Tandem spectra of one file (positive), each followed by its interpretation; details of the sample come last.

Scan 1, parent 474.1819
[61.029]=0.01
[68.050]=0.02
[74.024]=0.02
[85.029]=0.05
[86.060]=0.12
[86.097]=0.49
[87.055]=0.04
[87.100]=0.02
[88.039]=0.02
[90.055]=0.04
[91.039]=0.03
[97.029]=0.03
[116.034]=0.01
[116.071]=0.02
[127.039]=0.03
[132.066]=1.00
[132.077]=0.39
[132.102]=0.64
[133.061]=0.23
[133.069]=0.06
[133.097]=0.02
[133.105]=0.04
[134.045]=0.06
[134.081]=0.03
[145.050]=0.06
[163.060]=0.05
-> Small ions: 145.050 C6H9O4+, 132.102 C6H14NO2+, 132.066 C5H10NO3+, 86.097 C5H12N+, 86.060 C4H8NO+. Possible markers: 86.097 (leucine or isoleucine immonium). Retention time: 0.3 min.

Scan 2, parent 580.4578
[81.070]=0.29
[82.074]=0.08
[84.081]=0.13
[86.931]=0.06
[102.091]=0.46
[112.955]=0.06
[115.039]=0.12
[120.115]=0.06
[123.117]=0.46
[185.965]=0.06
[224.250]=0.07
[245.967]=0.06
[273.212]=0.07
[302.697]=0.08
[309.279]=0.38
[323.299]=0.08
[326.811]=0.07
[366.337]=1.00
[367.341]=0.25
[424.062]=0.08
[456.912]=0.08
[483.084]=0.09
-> Tentative composition C34H62NO6+. Confidence 0.88. Retention time: 6.0 min.
Peaks:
366.337 C23H44NO2+
309.279 C20H37O2+
123.117 C9H15+
115.039 C5H7O3+
102.091 C5H12NO+
84.081 C5H10N+
81.070 C6H9+

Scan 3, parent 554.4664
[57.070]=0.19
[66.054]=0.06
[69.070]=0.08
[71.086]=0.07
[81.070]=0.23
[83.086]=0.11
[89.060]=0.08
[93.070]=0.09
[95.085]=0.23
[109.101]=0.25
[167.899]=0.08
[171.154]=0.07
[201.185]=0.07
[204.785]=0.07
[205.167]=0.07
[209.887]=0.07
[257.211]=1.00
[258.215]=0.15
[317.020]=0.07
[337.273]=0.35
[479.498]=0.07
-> Small ions: 109.101 C8H13+, 95.085 C7H11+, 93.070 C7H9+, 89.060 C4H9O2+, 83.086 C6H11+, 81.070 C6H9+, 71.086 C5H11+, 69.070 C5H9+. Retention time: 8.1 min.

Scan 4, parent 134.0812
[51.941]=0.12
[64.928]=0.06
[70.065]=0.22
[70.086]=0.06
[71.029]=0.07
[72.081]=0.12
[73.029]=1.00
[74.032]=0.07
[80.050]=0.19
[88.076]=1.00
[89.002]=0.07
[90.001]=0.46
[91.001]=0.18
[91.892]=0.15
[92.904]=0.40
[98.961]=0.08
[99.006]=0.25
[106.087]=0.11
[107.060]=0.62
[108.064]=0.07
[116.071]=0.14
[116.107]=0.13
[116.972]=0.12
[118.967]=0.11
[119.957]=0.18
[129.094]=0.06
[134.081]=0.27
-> Tentative composition C5H12NO3+. The call may need more than this one scan. Confidence 0.84. Retention time: 8.2 min.
Peaks:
134.081 C5H12NO3+ precursor
116.071 C5H10NO2+ (H2O lost)
106.087 C4H12NO2+ (CO lost)
88.076 C4H10NO+ (CH2O2 lost)
80.050 C5H6N+ (3 H2O lost)
73.029 C3H5O2+ (C2H7NO lost)
72.081 C4H10N+ (CH2O3 lost)
70.065 C4H8N+ (CH2O2 + H2O lost)

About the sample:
Organism or sample type: Homo sapiens
Instrument: Q Exactive
Material: human milk
Repository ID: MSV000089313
